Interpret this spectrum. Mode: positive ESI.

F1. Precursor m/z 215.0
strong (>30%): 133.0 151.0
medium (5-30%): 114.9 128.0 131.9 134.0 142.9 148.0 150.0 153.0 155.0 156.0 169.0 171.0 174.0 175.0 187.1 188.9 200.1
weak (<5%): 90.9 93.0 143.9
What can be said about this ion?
Reads as inorganic or metal-containing ion. Retention time: 103 s.

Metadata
Mass spectrometer: microTOF LC
Method: microTOF LC
Run type: blank
Dataset: Freshwater Cyanobacteria Crudes and Fractions University of Hawaii at Manoa
